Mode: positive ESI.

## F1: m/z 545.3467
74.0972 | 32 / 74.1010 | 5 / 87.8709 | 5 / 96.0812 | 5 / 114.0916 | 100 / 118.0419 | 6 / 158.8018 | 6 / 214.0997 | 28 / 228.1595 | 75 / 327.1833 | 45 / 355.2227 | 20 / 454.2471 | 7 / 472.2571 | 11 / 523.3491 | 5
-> Small ions: 114.0916 C6H12NO+, 96.0812 C6H10N+. No formula scored well. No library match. Retention time: 6.4 min.

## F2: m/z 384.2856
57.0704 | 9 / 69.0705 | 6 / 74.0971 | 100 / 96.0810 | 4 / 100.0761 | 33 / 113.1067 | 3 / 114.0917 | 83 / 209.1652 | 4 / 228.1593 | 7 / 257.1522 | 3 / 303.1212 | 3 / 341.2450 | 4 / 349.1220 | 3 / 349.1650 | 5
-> Formula candidates: C20H38N3O4+, score 0.61. The first would be C20H37N3O4 as [M+H]+. Assuming C20H38N3O4+: assigned ions: 341.2450 C18H33N2O4+, 228.1593 C12H22NO3+, 114.0917 C6H12NO+, 100.0761 C5H10NO+, 96.0810 C6H10N+, 74.0971 C4H12N+, 69.0705 C5H9+, 57.0704 C4H9+. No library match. Retention time: 5.7 min.

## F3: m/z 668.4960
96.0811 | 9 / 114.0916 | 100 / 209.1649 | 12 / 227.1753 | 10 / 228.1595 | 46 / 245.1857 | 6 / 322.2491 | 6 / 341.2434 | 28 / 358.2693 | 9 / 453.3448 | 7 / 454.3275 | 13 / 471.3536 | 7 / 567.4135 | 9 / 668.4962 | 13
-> C35H66N5O7+; most likely C35H65N5O7 as [M+H]+. No structure assigned. Estimated probability 0.74. Retention time: 5.8 min.
Chance of each structure for C35H65N5O7 [M+H]+: CCCCC(=O)NCCCCCC(=O)NCCCCCC(=O)NCCCCCC(=O)NCCCCCC(=O)NCCCCCC(=O)O (in silico), p=0.07; CC(C)CC(=O)NCCCCCC(=O)NCCCCCC(=O)NCCCCCC(=O)NCCCCCC(=O)NCCCCCC(=O)O (in silico), p=0.03; none of these, p=0.90
Annotated peaks: m/z 96.0811 C6H10N+; m/z 114.0916 C6H12NO+; m/z 209.1649 C12H21N2O+; m/z 227.1753 C12H23N2O2+; m/z 228.1595 C12H22NO3+; m/z 322.2491 C18H32N3O2+; m/z 341.2434 C16H31N5O3+•; m/z 453.3448 C24H45N4O4+; m/z 567.4135 C30H55N4O6+; m/z 668.4962 C35H66N5O7+ (precursor)

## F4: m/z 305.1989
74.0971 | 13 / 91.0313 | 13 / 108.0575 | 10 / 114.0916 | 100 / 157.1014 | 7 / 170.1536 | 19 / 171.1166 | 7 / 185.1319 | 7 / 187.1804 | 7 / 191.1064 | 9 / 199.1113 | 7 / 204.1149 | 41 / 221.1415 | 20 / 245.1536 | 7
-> Small ions: 157.1014 C12H13+, 114.0916 C6H12NO+, 74.0971 C4H12N+. No formula scored well. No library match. Retention time: 6.3 min.

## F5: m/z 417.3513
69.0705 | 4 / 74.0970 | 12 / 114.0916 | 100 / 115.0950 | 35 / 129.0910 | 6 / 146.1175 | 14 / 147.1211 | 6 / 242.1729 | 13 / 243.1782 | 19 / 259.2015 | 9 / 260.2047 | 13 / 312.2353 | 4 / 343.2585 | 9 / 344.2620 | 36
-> Small ions: 146.1175 C7H16NO2+, 129.0910 C7H13O2+, 114.0916 C6H12NO+, 74.0970 C4H12N+. No formula scored well. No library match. Retention time: 6.1 min.

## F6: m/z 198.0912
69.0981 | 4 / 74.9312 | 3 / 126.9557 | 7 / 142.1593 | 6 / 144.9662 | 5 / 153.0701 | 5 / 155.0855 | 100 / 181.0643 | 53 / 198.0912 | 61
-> Best ion formula, uncertain: C13H12NO+. This ion alone may not settle the call. Estimated probability 0.83. Retention time: 6.6 min.
Annotated peaks: m/z 153.0701 C12H9+; m/z 155.0855 C12H11+; m/z 198.0912 C13H12NO+ (precursor)

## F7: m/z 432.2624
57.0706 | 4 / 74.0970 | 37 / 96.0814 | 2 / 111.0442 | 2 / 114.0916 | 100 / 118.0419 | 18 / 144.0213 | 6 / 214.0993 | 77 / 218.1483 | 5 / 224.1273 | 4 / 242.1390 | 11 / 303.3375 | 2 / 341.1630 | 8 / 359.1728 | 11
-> Small ions: 114.0916 C6H12NO+, 74.0970 C4H12N+. No formula scored well. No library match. Retention time: 6.2 min.

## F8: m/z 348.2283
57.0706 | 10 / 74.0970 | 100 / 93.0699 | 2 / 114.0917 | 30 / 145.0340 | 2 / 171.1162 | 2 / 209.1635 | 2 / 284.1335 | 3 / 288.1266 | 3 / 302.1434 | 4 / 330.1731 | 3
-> Formula candidates: C19H30N3O3+, score 0.66. The first would be C19H29N3O3 as [M+H]+. Assuming C19H30N3O3+: assigned ions: 114.0917 C6H12NO+, 74.0970 C4H12N+, 57.0706 C4H9+. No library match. Retention time: 5.7 min.

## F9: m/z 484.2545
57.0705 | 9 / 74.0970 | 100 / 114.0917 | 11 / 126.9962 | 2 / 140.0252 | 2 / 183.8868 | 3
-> Small ions: 114.0917 C6H12NO+, 74.0970 C4H12N+, 57.0705 C4H9+. No formula scored well. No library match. Retention time: 5.7 min.

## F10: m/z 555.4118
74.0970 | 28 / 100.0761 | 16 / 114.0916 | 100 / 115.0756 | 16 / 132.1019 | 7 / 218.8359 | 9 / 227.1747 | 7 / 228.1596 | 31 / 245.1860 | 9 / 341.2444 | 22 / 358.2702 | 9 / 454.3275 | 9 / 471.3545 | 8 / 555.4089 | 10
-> C29H55N4O6+; most likely C29H54N4O6 as [M+H]+. No structure assigned. Estimated probability 0.89. Retention time: 6.0 min.
Chance of each structure for C29H54N4O6 [M+H]+: CCCCC(=O)NCCCCCC(=O)NCCCCCC(=O)NCCCCCC(=O)NCCCCCC(=O)O (in silico), p=0.16; none of these, p=0.84
Annotated peaks: m/z 74.0970 C4H12N+; m/z 100.0761 C5H10NO+; m/z 114.0916 C6H12NO+; m/z 115.0756 C6H11O2+; m/z 132.1019 C6H14NO2+; m/z 228.1596 C12H22NO3+; m/z 245.1860 C12H25N2O3+; m/z 341.2444 C18H33N2O4+; m/z 358.2702 C18H36N3O4+; m/z 471.3545 C24H47N4O5+; m/z 555.4089 C29H55N4O6+ (precursor)

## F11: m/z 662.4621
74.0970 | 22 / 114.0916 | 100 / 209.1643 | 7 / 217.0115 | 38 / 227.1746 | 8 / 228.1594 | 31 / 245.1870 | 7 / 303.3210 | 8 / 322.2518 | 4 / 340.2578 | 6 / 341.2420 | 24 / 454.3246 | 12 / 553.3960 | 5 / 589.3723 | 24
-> Small ions: 114.0916 C6H12NO+, 74.0970 C4H12N+. No formula scored well. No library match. Retention time: 5.8 min.

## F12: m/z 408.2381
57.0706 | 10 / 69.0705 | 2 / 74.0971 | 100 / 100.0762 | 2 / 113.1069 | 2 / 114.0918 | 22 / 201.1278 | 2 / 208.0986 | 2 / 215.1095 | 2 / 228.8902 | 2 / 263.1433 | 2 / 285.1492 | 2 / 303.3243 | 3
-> Best ion formula, uncertain: C22H34NO6+. Estimated probability 0.83. Retention time: 5.8 min.
Annotated peaks: m/z 57.0706 C4H9+; m/z 74.0971 C4H12N+; m/z 114.0918 C6H12NO+

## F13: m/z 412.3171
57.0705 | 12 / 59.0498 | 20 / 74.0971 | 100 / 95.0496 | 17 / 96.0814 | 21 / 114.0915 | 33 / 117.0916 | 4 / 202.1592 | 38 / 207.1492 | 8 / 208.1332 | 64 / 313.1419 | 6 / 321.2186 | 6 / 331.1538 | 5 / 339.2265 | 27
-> Best ion formula, uncertain: C22H42N3O4+. This ion alone may not settle the call. Estimated probability 0.62. Retention time: 5.4 min.
Annotated peaks: m/z 57.0705 C4H9+; m/z 59.0498 C3H7O+; m/z 74.0971 C4H12N+; m/z 95.0496 C6H7O+; m/z 96.0814 C6H10N+; m/z 114.0915 C6H12NO+; m/z 202.1592 C14H20N+; m/z 207.1492 C12H19N2O+; m/z 208.1332 C12H18NO2+

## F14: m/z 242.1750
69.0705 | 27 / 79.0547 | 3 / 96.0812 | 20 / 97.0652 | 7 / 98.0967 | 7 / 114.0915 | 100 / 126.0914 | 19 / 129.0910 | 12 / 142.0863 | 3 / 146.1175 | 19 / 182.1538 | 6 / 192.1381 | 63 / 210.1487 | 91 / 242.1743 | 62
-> Precursor loses CH4O to 210.1487. Small ions: 146.1175 C7H16NO2+, 129.0910 C7H13O2+, 126.0914 C7H12NO+, 114.0915 C6H12NO+, 98.0967 C6H12N+, 97.0652 C6H9O+, 96.0812 C6H10N+, 69.0705 C5H9+. No formula scored well. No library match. Retention time: 6.2 min.

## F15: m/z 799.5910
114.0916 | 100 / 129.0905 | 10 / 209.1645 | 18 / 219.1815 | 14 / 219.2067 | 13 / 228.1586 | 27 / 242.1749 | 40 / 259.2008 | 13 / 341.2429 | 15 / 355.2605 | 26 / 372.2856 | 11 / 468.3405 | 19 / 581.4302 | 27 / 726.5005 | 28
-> Small ions: 114.0916 C6H12NO+. No formula scored well. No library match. Retention time: 5.6 min.

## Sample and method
Source given for the study: environmental samples
Instrument: Q Exactive
Study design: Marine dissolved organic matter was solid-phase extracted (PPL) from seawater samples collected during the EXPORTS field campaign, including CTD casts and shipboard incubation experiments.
Run details: material: seawater dissolved organic matter (PPL extract); setting: CTD cast seawater; method: LC-MS/MS positive mode, Q Exactive
Title: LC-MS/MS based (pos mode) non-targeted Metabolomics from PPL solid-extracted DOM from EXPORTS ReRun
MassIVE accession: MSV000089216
